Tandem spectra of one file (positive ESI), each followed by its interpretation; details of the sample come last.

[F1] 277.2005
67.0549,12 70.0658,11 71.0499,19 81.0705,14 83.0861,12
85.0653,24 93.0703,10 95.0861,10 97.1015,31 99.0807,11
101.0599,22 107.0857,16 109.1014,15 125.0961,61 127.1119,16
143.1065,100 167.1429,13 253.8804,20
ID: Low-mass fragments fit 143.1065 C8H15O2+, 127.1119 C8H15O+, 109.1014 C8H13+, 107.0857 C8H11+, 101.0599 C5H9O2+, 99.0807 C6H11O+, 97.1015 C7H13+, 95.0861 C7H11+, 93.0703 C7H9+, 85.0653 C5H9O+, 81.0705 C6H9+. No formula scored well. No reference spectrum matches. Elutes at 2.1 min.

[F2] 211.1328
81.0704,14 [C6H9+] 85.0653,31 [C5H9O+] 95.0859,20 [C7H11+] 99.0444,31 [C5H7O2+] 101.0600,19 [C5H9O2+]
105.0702,12 [C8H9+] 113.0599,31 [C6H9O2+ (loss of C6H10O)] 123.1168,10 [C9H15+ (loss of C3H4O3)] 125.0961,29 [C8H13O+ (loss of C4H6O2)] 133.1011,37 [C10H13+ (loss of C2H6O3)]
136.0756,100 147.1167,19 [C11H15+ (loss of CH2O2 + H2O)] 151.0753,23 [C9H11O2+ (loss of C3H8O)] 151.1115,16 [C10H15O+ (loss of C2H4O2)] 165.1272,10 [C11H17O+ (loss of CH2O2)]
175.1115,19 [C12H15O+ (loss of 2 H2O)] 193.0857,21 193.1221,25 [C12H17O2+ (loss of H2O)]
ID: C12H19O3+; most likely C12H18O3 as [M+H]+. No structure assigned. Estimated probability 0.99. Elutes at 2.3 min.
Candidates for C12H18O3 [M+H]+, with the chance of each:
  Jasmonic acid, CCC=CCC1C(=O)CCC1CC(=O)O: 0.20
  none of these: 0.80

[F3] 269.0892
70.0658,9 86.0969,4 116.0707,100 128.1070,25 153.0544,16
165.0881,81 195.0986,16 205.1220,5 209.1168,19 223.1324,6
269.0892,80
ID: Composition C13H14N2NaO3+; not identified further. This ion alone may not settle the call. Elutes at 2.1 min.

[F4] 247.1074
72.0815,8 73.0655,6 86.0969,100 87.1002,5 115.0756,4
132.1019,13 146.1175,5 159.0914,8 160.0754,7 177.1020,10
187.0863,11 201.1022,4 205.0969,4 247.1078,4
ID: C13H15N2O3+; most likely C13H14N2O3 as [M+H]+. No structure assigned. Elutes at 2.1 min.

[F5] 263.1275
143.0313,47 143.0465,18 143.0851,7 [C11H11+] 145.1010,15 [C11H13+] 157.1009,8 [C12H13+]
171.1167,18 [C13H15+ (loss of C2H4O4)] 173.0959,14 [C12H13O+ (loss of C3H6O3)] 183.1166,12 [C14H15+ (loss of CH4O4)] 187.1114,8 [C13H15O+ (loss of C2H4O3)] 189.1271,21 [C13H17O+ (loss of C2H2O3)]
199.1114,18 [C14H15O+ (loss of CH2O2 + H2O)] 209.1167,27 [C12H17O3+ (loss of C3H2O)] 215.1063,22 [C14H15O2+ (loss of CH4O2)] 217.1220,100 [C14H17O2+ (loss of CH2O2)] 218.1254,14
227.1065,26 [C15H15O2+ (loss of 2 H2O)] 245.1166,18 [C15H17O3+ (loss of H2O)] 263.1272,21 [C15H19O4+ (precursor)]
ID: C15H19O4+; most likely C15H18O4 as [M+H]+. No structure assigned. Estimated probability 0.82. Elutes at 2.2 min.

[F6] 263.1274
129.0698,31 [C10H9+] 135.0438,31 [C8H7O2+] 141.0696,23 [C11H9+] 143.0854,37 [C11H11+] 145.1009,28 [C11H13+]
157.1011,58 [C12H13+] 159.1165,23 [C12H15+] 169.1009,54 [C13H13+ (loss of C2H6O4)] 171.1166,75 [C13H15+ (loss of C2H4O4)] 173.0959,30 [C12H13O+ (loss of C3H6O3)]
181.1009,27 [C14H13+ (loss of CH6O4)] 183.1163,22 [C14H15+ (loss of CH4O4)] 187.1115,62 [C13H15O+ (loss of C2H4O3)] 189.1271,41 [C13H17O+ (loss of C2H2O3)] 199.1116,53 [C14H15O+ (loss of CH2O2 + H2O)]
215.1063,91 [C14H15O2+ (loss of CH4O2)] 217.1219,100 [C14H17O2+ (loss of CH2O2)] 227.1063,32 [C15H15O2+ (loss of 2 H2O)]
ID: C15H19O4+; most likely C15H18O4 as [M+H]+. No structure assigned. Estimated probability 0.83. Elutes at 2.1 min.

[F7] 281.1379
120.0444,23 129.0699,11 [C10H9+] 134.0963,14 143.0852,11 [C11H11+] 157.1012,22 [C12H13+]
169.1005,17 [C13H13+] 171.1165,28 [C13H15+] 173.0958,11 [C12H13O+] 183.1165,10 [C14H15+ (loss of CH6O5)] 187.1117,27 [C13H15O+ (loss of C2H6O4)]
189.1273,27 [C13H17O+ (loss of C2H4O4)] 199.1114,21 [C14H15O+ (loss of CH6O4)] 215.1064,55 [C14H15O2+ (loss of CH6O3)] 217.1220,75 [C14H17O2+ (loss of CH2O2 + H2O)] 218.1251,14
227.1063,16 [C15H15O2+ (loss of 3 H2O)] 263.1277,31 [C15H19O4+ (loss of H2O)] 279.1561,100
ID: C15H21O5+; most likely C15H20O5 as [M+H]+. No structure assigned. Estimated probability 0.94. Elutes at 2.1 min.

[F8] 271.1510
70.0658,10 [C4H8N+] 84.0813,4 86.0969,5 [C5H12N+] 116.0708,100 [C5H10NO2+] 117.0742,5
128.1070,25 [C7H14NO+] 165.0882,87 [C6H9N6+] 166.0925,5 195.0987,16 [C7H11N6O+ (loss of C3H8O2)]
ID: Tentative composition C10H19N6O3+. This spectrum alone may not be enough to confirm it. Estimated probability 0.72. Elutes at 2.2 min.

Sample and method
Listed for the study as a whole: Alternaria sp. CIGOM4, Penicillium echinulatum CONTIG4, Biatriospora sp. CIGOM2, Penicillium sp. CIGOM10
Mass spectrometer: Q Exactive Plus
Extract: methanol-chloroform 1:1, defatted with hexane
Material: fungal solid rice culture extract
Project: SELECTED DEEP SEA SEDIMENT FUNGI CIGOM 20211012
Accession: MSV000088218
